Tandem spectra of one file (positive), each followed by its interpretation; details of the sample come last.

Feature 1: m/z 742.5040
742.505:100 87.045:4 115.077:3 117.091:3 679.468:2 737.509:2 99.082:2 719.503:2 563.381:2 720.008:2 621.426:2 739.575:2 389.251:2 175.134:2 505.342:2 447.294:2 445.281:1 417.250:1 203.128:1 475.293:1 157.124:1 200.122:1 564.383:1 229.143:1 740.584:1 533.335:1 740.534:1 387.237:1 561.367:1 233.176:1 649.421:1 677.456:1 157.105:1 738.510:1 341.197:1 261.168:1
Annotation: Fragments with one fitting formula: 87.045 C4H7O2+. Ranked ion formulas (unconfirmed): C40H73NO9P+ 0.29. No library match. Eluted at 9.5 min.

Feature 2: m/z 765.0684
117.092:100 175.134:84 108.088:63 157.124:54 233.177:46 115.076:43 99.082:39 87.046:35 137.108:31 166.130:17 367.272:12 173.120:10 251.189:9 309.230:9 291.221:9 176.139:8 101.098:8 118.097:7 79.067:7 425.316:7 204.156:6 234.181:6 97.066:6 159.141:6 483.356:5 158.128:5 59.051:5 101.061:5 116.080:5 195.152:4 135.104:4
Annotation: Fragments with one fitting formula: 101.098 C6H13O+, 87.046 C4H7O2+. No formula scored well. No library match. Eluted at 9.6 min.

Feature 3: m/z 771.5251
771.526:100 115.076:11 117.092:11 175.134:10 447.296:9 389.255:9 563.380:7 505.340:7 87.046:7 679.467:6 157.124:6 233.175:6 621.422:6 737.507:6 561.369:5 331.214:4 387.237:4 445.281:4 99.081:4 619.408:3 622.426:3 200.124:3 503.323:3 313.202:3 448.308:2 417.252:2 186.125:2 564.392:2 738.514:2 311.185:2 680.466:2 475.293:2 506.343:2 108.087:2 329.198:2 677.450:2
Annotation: Mass differences fit C3H9NO2 to 680.466. Fragments with one fitting formula: 87.046 C4H7O2+. No formula scored well. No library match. Eluted at 9.7 min.

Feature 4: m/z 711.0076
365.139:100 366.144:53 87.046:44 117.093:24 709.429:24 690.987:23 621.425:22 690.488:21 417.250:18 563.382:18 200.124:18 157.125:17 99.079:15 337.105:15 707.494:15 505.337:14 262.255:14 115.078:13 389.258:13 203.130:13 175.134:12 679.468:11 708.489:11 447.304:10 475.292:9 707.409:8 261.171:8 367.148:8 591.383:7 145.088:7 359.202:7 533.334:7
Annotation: Fragments with one fitting formula: 157.125 C9H17O2+, 115.078 C6H11O2+, 87.046 C4H7O2+. No formula scored well. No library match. Eluted at 9.4 min.

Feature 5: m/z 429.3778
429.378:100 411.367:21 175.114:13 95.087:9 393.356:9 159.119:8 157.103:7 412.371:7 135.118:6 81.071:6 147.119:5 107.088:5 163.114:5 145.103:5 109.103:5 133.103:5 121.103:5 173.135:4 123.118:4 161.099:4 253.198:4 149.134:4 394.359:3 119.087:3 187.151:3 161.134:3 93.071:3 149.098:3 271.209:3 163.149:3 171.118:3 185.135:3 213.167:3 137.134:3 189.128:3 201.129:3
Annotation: Tentatively CCC(CCC(C)C1CCC2C3C(=O)C=C4CC(O)CCC4(C)C3CCC12C)C(C)C or a related isomer (C29H48O2, [M+H]+). Eluted at 9.4 min.
Annotated peaks: 429.378 = precursor | 411.367 = C29H47O+ (H2O lost) | 393.356 = C29H45+ (2 H2O lost) | 271.209 = C19H27O+ (C10H22O lost) | 213.167 = C16H21+ | 201.129 = C14H17O+ | 189.128 = C13H17O+ | 187.151 = C14H19+ | 185.135 = C14H17+ | 175.114 = C12H15O+ | 173.135 = C13H17+ | 171.118 = C13H15+ | 163.149 = C12H19+ | 163.114 = C11H15O+ | 161.134 = C12H17+ | 161.099 = C11H13O+ | 159.119 = C12H15+ | 157.103 = C12H13+ | 149.134 = C11H17+ | 149.098 = C10H13O+ | 147.119 = C11H15+ | 145.103 = C11H13+ | 137.134 = C10H17+ | 135.118 = C10H15+ | 133.103 = C10H13+ | 123.118 = C9H15+ | 121.103 = C9H13+ | 119.087 = C9H11+ | 109.103 = C8H13+ | 107.088 = C8H11+ | 95.087 = C7H11+ | 93.071 = C7H9+ | 81.071 = C6H9+
Structure candidates for C29H48O2 [M+H]+, most likely first: CCC(CCC(C)C1CCC2C3C(=O)C=C4CC(O)CCC4(C)C3CCC12C)C(C)C, p=35% | CCC(CCC(C)C1CCC2C3C(C=O)=C4CC(O)CCC4(C)C3CCC12C)C(C)C, p=7% | Stigmastane-3,6-dione, CCC(CCC(C)C1CCC2C3CC(=O)C4CC(=O)CCC4(C)C3CCC12C)C(C)C, p=5% | something else, p=53%

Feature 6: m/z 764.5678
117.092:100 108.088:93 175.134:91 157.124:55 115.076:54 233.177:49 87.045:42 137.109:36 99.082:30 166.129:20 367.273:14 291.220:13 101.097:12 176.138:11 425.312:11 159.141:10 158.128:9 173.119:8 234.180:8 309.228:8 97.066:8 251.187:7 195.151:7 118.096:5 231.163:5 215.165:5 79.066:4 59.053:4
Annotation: Tentatively the lipid PC O-36:6 (C44H78NO7P, [M+H]+). A better scan would help confirm this. Eluted at 9.6 min.
Annotated peaks: 233.177 = C12H25O4+ | 215.165 = C12H23O3+ | 175.134 = C9H19O3+ | 173.119 = C9H17O3+ | 157.124 = C9H17O2+ | 117.092 = C6H13O2+ | 115.076 = C6H11O2+ | 101.097 = C6H13O+ | 99.082 = C6H11O+ | 97.066 = C6H9O+ | 87.045 = C4H7O2+

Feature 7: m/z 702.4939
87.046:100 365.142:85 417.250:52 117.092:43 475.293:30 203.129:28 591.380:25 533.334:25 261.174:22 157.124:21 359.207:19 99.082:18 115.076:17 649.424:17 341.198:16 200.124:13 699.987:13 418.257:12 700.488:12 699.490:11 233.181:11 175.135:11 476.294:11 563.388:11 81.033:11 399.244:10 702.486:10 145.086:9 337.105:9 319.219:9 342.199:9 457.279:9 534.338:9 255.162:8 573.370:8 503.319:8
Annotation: Fragments with one fitting formula: 87.046 C4H7O2+. Ranked ion formulas (unconfirmed): C41H68NO8+ 0.16. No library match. Eluted at 9.4 min.

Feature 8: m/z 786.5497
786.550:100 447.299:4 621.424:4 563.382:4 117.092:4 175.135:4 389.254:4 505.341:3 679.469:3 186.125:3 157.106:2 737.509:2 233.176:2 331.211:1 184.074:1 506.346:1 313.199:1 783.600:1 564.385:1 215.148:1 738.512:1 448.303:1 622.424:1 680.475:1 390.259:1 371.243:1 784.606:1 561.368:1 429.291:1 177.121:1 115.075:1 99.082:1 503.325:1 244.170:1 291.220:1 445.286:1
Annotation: Tentatively the lipid PC O-36:6 (C44H78NO7P, [M+Na]+). Another ion of the same compound would help confirm this. Eluted at 9.6 min.
Annotated peaks: 786.550 = precursor | 233.176 = C12H25O4+ | 186.125 = C11H17NNa+ | 175.135 = C9H19O3+ | 117.092 = C6H13O2+ | 115.075 = C6H11O2+ | 99.082 = C6H11O+

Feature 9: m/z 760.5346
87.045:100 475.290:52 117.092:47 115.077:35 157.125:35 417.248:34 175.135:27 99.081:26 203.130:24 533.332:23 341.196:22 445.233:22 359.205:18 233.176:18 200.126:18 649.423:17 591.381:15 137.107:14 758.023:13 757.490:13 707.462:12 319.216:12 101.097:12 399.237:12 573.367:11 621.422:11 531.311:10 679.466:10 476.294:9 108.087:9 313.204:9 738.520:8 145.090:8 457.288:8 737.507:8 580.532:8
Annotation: Fragments with one fitting formula: 157.125 C9H17O2+, 87.045 C4H7O2+. No formula scored well. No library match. Eluted at 9.7 min.

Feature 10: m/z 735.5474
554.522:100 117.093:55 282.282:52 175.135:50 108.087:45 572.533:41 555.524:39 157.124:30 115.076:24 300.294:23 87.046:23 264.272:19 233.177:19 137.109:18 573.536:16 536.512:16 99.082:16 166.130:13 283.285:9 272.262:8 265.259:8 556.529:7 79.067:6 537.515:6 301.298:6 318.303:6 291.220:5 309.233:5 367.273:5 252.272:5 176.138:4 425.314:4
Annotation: Tentative composition C42H76N2O6P+. A better scan would help confirm this. Eluted at 9.4 min.
Annotated peaks: 318.303 = C18H40NO3+ | 300.294 = C18H38NO2+ | 282.282 = C18H36NO+ | 272.262 = C16H34NO2+ | 264.272 = C18H34N+ | 252.272 = C17H34N+ | 157.124 = C9H17O2+ | 117.093 = C6H13O2+ | 115.076 = C6H11O2+ | 99.082 = C6H11O+ | 87.046 = C4H7O2+

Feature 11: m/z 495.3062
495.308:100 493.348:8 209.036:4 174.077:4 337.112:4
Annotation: Composition C29H45NaO3P+; not identified further. Another ion of the same compound would help confirm this. Eluted at 9.3 min.

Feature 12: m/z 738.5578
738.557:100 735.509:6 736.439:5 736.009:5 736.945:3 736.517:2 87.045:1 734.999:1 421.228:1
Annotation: Composition C40H77NNaO9+; not identified further. Another ion of the same compound would help confirm this. Eluted at 9.8 min.

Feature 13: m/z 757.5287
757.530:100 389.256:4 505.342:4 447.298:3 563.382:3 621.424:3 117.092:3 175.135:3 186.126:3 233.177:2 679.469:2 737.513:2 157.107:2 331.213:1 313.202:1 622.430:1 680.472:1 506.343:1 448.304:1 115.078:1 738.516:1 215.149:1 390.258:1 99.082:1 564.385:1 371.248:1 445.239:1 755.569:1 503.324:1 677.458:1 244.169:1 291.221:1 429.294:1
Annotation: Tentative composition C42H75N2NaO6P+. Another ion of the same compound would help confirm this. Eluted at 9.4 min.
Annotated peaks: 757.530 = precursor | 117.092 = C6H13O2+ | 99.082 = C6H11O+

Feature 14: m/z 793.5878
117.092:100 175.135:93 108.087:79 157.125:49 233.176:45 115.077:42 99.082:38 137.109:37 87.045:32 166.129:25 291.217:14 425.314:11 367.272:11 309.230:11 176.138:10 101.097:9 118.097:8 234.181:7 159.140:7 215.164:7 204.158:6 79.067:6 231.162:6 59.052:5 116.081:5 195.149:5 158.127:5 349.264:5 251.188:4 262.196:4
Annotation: Fragments with one fitting formula: 157.125 C9H17O2+, 137.109 C8H13N2+, 87.045 C4H7O2+. No formula scored well. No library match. Eluted at 9.8 min.

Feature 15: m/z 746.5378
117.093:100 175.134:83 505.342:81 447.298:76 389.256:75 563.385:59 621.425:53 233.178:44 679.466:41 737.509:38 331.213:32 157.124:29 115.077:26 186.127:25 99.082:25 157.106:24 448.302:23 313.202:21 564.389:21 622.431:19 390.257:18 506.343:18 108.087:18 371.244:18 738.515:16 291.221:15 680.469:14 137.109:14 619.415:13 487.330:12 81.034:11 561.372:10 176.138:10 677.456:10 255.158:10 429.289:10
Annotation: Fragments with one fitting formula: 137.109 C8H13N2+, 99.082 C6H11O+. Ranked ion formulas (unconfirmed): C40H76NO11+ 0.09. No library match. Eluted at 9.4 min.

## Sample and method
Organism: Homo sapiens
Instrument: maXis
Preparation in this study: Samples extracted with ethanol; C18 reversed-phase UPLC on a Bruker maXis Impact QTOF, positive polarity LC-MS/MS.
Method: C18 RP-UPLC maXis Impact positive mode
Material: feces
Clinical group: healthy late preterm infant
Tags: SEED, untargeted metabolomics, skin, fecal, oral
